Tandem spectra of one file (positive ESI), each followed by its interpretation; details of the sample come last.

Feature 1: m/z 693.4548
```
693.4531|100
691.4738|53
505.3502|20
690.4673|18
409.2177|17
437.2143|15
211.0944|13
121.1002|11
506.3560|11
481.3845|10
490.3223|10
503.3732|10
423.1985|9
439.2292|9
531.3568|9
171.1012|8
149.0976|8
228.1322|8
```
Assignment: Tentative composition C37H66NaO10+. This scan alone may not settle the call. Retention 8.2 min.

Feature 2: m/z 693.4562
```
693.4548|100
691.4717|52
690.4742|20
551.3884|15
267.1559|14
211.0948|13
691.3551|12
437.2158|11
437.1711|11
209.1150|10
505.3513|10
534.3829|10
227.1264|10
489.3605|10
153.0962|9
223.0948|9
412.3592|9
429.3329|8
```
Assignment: Tentative composition C37H66NaO10+. This scan alone may not settle the call. Retention 8.3 min.

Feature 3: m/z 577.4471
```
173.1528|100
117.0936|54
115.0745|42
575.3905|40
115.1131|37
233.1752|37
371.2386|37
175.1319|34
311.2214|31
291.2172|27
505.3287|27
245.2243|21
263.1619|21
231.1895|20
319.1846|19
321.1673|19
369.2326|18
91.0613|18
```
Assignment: Tentative composition C35H61O6+. Retention 8.3 min.

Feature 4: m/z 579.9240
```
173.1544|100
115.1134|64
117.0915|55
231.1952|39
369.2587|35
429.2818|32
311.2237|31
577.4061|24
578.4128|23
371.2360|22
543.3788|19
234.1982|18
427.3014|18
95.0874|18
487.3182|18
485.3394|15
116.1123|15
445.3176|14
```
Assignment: Low-mass fragments fit 173.1544 C10H21O2+, 117.0915 C6H13O2+. Retention 8.3 min.

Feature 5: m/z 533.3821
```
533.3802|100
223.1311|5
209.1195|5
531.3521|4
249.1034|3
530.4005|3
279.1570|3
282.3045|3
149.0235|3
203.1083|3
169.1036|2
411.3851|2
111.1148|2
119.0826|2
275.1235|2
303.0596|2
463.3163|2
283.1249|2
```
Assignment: Tentative composition C30H54NaO6+. This ion alone may not settle the call. Retention 8.5 min.

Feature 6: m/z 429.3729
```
429.3725|100 = precursor
411.3619|27 = C29H47O+ (H2O lost)
175.1125|20 = C12H15O+
393.3512|16 = C29H45+ (2 H2O lost)
157.1028|13
95.0873|12
159.1174|12 = C12H15+
107.0871|10
135.1180|10
133.1006|9 = C10H13+
161.0963|9 = C11H13O+
412.3642|9
147.1189|8
137.1324|8 = C10H17+
119.0879|8
121.1023|8 = C9H13+
253.1959|8
211.1481|7 = C16H19+
```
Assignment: Tentatively CCC(CCC(C)C1CCC2C3C(=O)C=C4CC(O)CCC4(C)C3CCC12C)C(C)C or a related isomer (C29H48O2, [M+H]+). Class: Steroids and steroid derivatives. Retention 8.5 min.
Structure candidates for C29H48O2 [M+H]+, most likely first: CCC(CCC(C)C1CCC2C3C(=O)C=C4CC(O)CCC4(C)C3CCC12C)C(C)C (0.24); 6alpha-hydroxystigmast-4-en-3-one, CCC(CCC(C)C1CCC2C3CC(O)C4=CC(=O)CCC4(C)C3CCC12C)C(C)C (0.10); CCC(CCC(C)C1CCC2C3C(C=O)=C4CC(O)CCC4(C)C3CCC12C)C(C)C (0.05); something else (0.61)

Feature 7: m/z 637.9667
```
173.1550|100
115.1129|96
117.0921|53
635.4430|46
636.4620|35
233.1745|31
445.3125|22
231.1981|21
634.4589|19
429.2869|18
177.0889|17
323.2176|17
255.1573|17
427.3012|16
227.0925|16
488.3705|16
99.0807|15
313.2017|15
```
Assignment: Low-mass fragments fit 117.0921 C6H13O2+, 99.0807 C6H11O+. Retention 8.6 min.

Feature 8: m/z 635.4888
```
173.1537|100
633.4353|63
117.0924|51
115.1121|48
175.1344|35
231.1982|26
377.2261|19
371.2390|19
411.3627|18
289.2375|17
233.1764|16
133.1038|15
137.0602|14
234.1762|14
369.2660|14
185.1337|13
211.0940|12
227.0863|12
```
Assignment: Tentative composition C38H67O7+. This scan alone may not settle the call. Retention 8.6 min.

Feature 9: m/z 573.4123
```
317.1721|100 = C17H26NaO4+
573.4123|18 = precursor
318.1763|18
319.1856|12
125.0927|7 = C6H14NaO+
315.1537|6
291.1237|5
197.1165|4 = C11H17O3+
189.1109|4
335.1902|4
111.0804|4
320.1954|4
227.1291|4
95.0491|3
316.1667|3
198.0795|3
281.2481|3
171.0019|3
```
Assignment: Likely formula C33H58O6 ([M+Na]+, ion C33H58NaO6+). This scan alone may not settle the call. Retention 8.6 min.

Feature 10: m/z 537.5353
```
282.2797|100 = C18H36NO+
283.2822|24
281.2948|15 = C18H37N2+
299.3055|13 = C18H39N2O+
535.4015|6
284.2837|3
310.3111|3
300.3113|3
237.1196|2
351.1762|2
165.1261|2
91.0556|2
175.1111|2
309.3247|2
327.3369|2
477.2517|2
165.0903|1
95.0864|1
```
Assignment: Tentatively N-[2-(hexadecanoylamino)ethyl]hexadecanamide, CCCCCCCCCCCCCCCC(=O)NCCNC(=O)CCCCCCCCCCCCCCC or a related isomer (C34H68N2O2, [M+H]+). Class: Fatty Acyls. Retention 8.7 min.
Structure candidates for C34H68N2O2 [M+H]+, most likely first: N-[2-(hexadecanoylamino)ethyl]hexadecanamide, CCCCCCCCCCCCCCCC(=O)NCCNC(=O)CCCCCCCCCCCCCCC (0.65); something else (0.35)

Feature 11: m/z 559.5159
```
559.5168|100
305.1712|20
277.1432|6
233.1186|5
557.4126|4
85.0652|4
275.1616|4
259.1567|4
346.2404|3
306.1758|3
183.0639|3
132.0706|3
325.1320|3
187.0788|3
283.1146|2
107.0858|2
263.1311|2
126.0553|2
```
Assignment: Ion formula C34H68N2NaO2+; adduct and structure open. This ion alone may not settle the call. Retention 8.7 min.

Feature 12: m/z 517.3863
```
233.1147|100 = C12H18NaO3+
235.1295|35 = C12H20NaO3+
234.1196|22
517.3805|14 = precursor
119.0847|12 = C9H11+
236.1291|9
261.1428|9
499.2708|9
515.2560|8
101.0619|8
126.1381|7
81.0743|6
129.0578|6
210.0719|6
305.8949|6
111.0832|6
124.0799|6
179.1032|6 = C9H16NaO2+
```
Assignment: Likely formula C30H54O5 ([M+Na]+, ion C30H54NaO5+). This scan alone may not settle the call. Retention 8.7 min.

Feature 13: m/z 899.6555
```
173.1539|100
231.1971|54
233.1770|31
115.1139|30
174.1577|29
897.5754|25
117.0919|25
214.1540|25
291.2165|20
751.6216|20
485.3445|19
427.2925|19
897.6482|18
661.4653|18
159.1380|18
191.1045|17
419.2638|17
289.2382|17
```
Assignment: Low-mass fragments fit 117.0919 C6H13O2+. Retention 8.8 min.

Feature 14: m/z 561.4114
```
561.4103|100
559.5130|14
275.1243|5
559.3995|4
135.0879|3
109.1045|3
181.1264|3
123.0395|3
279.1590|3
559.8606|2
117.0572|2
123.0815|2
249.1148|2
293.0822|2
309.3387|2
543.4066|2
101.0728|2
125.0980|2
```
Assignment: Tentative composition C32H58NaO6+. This ion alone may not settle the call. Retention 8.9 min.

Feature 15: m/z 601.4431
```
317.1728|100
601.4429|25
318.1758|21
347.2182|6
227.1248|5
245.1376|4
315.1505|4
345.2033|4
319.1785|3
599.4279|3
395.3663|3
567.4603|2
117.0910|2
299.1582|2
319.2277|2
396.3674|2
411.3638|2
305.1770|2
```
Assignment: Tentative composition C37H61O6+. This scan alone may not settle the call. Retention 9.0 min.

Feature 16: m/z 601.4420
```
411.3615|100 = C29H47O+
317.1721|53
412.3653|32
601.4419|15 = precursor
318.1758|8
413.3686|6
157.1005|3
319.1781|3
315.1569|2
393.3491|2
81.0713|2
345.2036|1
414.3684|1
316.1603|1
107.0503|1
275.2755|1
599.4321|1
135.1167|1
```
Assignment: Tentative composition C37H61O6+. This scan alone may not settle the call. Retention 9.1 min.

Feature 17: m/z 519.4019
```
263.1624|100 = C14H24NaO3+
264.1646|32
519.3998|21 = precursor
517.3734|7
133.1021|4 = C10H13+
97.0672|4
295.1521|4
134.0946|4
131.0865|4
516.5168|3
401.1617|3
101.0609|3
105.0697|3
192.0746|3
462.2281|3
141.0901|3
363.1696|3
485.2378|3
```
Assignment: Likely formula C30H56O5 ([M+Na]+, ion C30H56NaO5+). Class: Fatty Acyls. This scan alone may not settle the call. Retention 9.1 min.

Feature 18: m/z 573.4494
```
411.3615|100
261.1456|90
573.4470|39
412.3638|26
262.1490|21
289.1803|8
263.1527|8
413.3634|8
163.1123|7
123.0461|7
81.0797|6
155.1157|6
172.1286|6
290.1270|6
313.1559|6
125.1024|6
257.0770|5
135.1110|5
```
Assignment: Tentative composition C36H61O5+. This scan alone may not settle the call. Retention 9.2 min.

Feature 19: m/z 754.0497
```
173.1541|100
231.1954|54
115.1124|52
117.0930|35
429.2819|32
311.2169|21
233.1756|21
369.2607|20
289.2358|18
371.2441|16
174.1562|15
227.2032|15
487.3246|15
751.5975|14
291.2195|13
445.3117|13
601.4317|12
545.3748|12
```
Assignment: Low-mass fragments fit 173.1541 C10H21O2+, 115.1124 C7H15O+. Retention 9.3 min.

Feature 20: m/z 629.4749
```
317.1729|100
629.4750|26 = precursor
318.1787|15
347.2204|12
345.2045|11
348.2223|10
627.4628|9
315.1538|8
337.2728|5
319.1822|5
623.0615|5
329.1569|5
375.2487|5 = C21H36NaO4+
139.0750|4
323.2665|4
343.1786|4
371.2455|4
167.1053|3
```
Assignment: Likely formula C37H66O6 ([M+Na]+, ion C37H66NaO6+). This ion alone may not settle the call. Retention 9.4 min.

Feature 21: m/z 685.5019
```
401.2307|100 = C22H34NaO5+
685.5007|46 = precursor
402.2303|16
403.2366|7
347.2145|5
683.4827|5
629.4727|3
95.0478|3
385.2009|3
400.2087|3
388.2724|3
682.5692|3
412.3608|3
431.2849|3
439.3477|3
193.0818|3
313.1582|3
223.1402|3
```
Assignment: Tentative composition C40H70NaO7+. Retention 9.4 min.

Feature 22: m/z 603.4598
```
347.2198|100 = C21H31O4+
603.4542|27
348.2210|14
319.1888|12 = C19H27O4+
601.4697|11
319.2277|11 = C20H31O3+
305.1770|8
597.4034|8
291.1598|7 = C17H23O4+
320.1926|7
317.1760|7 = C19H25O4+
601.3964|7
163.0449|7
154.0612|7
255.1304|6
559.3482|6
181.0838|6
202.9950|6
```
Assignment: Tentative composition C37H63O6+. This scan alone may not settle the call. Retention 9.4 min.

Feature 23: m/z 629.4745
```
317.1730|100
347.2195|19 = C19H32NaO4+
629.4747|19 = precursor
318.1764|18
627.4587|7
301.1388|6
319.2228|6 = C18H32NaO3+
627.5313|5
626.5097|5
346.2046|5
348.2229|5
373.2340|5 = C21H34NaO4+
345.2038|5 = C19H30NaO4+
283.6950|5
335.1894|4
313.2744|4
357.0779|4
179.1408|4
```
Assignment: Tentative composition C37H66NaO6+. This ion alone may not settle the call. Retention 9.4 min.

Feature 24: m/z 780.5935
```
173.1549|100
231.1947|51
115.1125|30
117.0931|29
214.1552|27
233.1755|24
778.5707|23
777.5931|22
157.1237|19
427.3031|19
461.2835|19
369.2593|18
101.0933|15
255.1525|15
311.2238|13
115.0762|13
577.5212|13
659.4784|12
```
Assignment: Low-mass fragments fit 115.1125 C7H15O+, 115.0762 C6H11O2+. Retention 9.4 min.

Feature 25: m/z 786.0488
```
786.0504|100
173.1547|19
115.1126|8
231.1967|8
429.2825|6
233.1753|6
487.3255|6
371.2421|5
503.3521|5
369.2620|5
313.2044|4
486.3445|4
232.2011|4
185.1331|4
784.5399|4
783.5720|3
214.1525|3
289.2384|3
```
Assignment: Low-mass fragments fit 173.1547 C10H21O2+, 115.1126 C7H15O+. Retention 9.5 min.

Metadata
Species: Homo sapiens
Instrument: maXis
Method: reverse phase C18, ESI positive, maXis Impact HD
Extract: methanol 100%
Clinical group: transplant recipients, chronic illness
Side: Right
Treatment: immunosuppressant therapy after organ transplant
Material: face skin swab
Time: clinic visit
Study: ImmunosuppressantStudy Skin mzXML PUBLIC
